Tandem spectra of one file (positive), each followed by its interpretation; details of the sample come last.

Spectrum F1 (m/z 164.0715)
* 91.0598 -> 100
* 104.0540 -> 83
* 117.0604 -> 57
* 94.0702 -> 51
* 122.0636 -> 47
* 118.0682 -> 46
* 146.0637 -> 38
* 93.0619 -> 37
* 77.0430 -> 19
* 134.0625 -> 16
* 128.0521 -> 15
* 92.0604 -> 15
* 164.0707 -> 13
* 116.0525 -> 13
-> Tentative composition C6H14NO2S+. This spectrum alone may not be enough to confirm it. Confidence 0.70. It comes off at 200 s.
Annotated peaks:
77.0430 C3H9S+ (C3H5NO2 lost)
104.0540 C4H10NS+ (C2H4O2 lost)
116.0525 C5H10NS+ (CH4O2 lost)
118.0682 C5H12NS+ (CH2O2 lost)
122.0636 C4H12NOS+ (C2H2O lost)
128.0521 C6H10NS+ (2 H2O lost)
134.0625 C5H12NOS+ (CH2O lost)
146.0637 C6H12NOS+ (H2O lost)

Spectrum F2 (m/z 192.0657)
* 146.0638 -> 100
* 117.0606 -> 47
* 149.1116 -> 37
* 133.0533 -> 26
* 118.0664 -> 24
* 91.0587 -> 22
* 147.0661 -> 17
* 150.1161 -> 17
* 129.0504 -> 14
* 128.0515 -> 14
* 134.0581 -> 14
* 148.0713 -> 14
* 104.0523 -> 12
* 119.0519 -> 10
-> Tentative composition C10H10NO3+. This scan alone may not settle the call. It comes off at 182 s.

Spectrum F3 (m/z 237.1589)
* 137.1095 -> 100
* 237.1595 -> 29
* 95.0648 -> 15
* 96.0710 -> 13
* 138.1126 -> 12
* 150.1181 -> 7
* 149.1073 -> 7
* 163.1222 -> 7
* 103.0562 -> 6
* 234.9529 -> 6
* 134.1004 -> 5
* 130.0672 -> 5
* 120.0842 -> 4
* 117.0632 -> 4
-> Tentative composition C13H21N2O2+. Some main peaks are unassigned, so the spectrum may be mixed. It comes off at 154 s.

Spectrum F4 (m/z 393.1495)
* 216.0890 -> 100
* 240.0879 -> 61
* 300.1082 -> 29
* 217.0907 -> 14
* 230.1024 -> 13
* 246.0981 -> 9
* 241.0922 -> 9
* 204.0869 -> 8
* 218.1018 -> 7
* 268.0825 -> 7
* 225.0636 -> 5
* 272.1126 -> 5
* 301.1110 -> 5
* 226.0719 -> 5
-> Tentatively COC(=O)NC(C(=O)OC)C(O)Cc1c(C)nc2n(C)c3nc[nH]c3c(=O)n12 (C16H20N6O6, [M+H]+). Confidence 0.64. It comes off at 185 s.
Annotated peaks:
216.0890 C10H10N5O+ (C6H11NO5 lost)
218.1018 C9H16NO5+ (C7H5N5O lost)
272.1126 C12H18NO6+ (C4H3N5 lost)
300.1082 C14H14N5O3+ (C2H7NO3 lost)
Ranked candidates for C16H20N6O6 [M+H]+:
COC(=O)NC(C(=O)OC)C(O)Cc1c(C)nc2n(C)c3nc[nH]c3c(=O)n12 0.64
COC(=O)NC(CC(O)c1c(C)nc2n(C)c3nc[nH]c3c(=O)n12)C(=O)OC (in silico) 0.03
none of these 0.33

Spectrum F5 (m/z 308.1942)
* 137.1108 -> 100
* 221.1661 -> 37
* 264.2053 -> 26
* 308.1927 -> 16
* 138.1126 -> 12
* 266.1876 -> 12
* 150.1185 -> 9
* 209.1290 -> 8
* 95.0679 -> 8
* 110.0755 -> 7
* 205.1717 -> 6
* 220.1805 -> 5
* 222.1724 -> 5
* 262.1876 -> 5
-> Tentative composition C16H26N3O3+. This scan alone may not settle the call. Some main peaks are unassigned, so the spectrum may be mixed. It comes off at 145 s.

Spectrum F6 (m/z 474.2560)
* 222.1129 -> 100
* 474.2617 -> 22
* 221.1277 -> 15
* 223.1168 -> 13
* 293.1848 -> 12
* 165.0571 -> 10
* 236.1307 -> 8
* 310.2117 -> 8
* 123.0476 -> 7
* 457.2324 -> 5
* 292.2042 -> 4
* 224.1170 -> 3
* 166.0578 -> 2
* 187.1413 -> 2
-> Likely Di-dihydrocaffeoyl spermidine, O=C(CCc1ccc(O)c(O)c1)NCCCCNCCCNC(=O)CCc1ccc(O)c(O)c1 (C25H35N3O6, [M+H]+). Class: Phenols. Confidence 0.75. It comes off at 187 s.
Annotated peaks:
165.0571 C12H7N+•
221.1277 C12H17N2O2+
222.1129 C12H16NO3+ (*CCCNC(=O)CCc1ccc(O)c(O)c1)
293.1848 C16H25N2O3+ (C9H11NO3 lost)
310.2117 C16H28N3O3+ (C9H8O3 lost)
457.2324 C25H33N2O6+ (NH3 lost)
474.2617 precursor
Ranked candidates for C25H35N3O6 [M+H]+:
Di-dihydrocaffeoyl spermidine, O=C(CCc1ccc(O)c(O)c1)NCCCCNCCCNC(=O)CCc1ccc(O)c(O)c1 0.75
NCCCCN(CCCNC(=O)CCc1ccc(O)c(O)c1)C(=O)CCc1ccc(O)c(O)c1 0.06
NCCCNCCCCN(C(=O)CCc1ccc(O)c(O)c1)C(=O)CCc1ccc(O)c(O)c1 0.03
NCCCN(CCCCNC(=O)CCc1ccc(O)c(O)c1)C(=O)CCc1ccc(O)c(O)c1 0.03
none of these 0.13

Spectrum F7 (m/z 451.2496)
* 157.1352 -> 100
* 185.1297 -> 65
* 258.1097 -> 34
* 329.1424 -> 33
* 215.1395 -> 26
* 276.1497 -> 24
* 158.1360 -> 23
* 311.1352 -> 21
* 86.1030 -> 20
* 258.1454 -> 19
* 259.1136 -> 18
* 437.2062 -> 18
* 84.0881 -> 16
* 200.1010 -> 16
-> C20H36N4NaO6+; most likely C20H36N4O6 as [M+Na]+. No structure assigned. Another ion of the same compound would help confirm this. Confidence 0.80. It comes off at 185 s.
Annotated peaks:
200.1010 C6H15N3NaO3+
329.1424 C11H22N4NaO6+ (C9H14 lost)

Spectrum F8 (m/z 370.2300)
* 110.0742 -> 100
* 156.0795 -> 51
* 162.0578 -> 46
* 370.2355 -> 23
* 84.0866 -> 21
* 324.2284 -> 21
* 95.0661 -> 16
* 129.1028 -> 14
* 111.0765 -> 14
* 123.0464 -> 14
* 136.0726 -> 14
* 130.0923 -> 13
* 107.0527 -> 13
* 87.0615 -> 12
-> Tentative composition C18H32N3O5+. Some main peaks are unassigned, so the spectrum may be mixed. It comes off at 196 s.

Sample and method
Organism: Mus musculus
Mass spectrometer: maXis 4G
Preparation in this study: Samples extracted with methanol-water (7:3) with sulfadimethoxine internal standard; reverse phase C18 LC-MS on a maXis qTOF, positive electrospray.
Sample metadata: treatment: taurocholic acid gavage; time: time point 1; extract: methanol-water (7:3); material: feces
Study: Bile acids gavage experiment
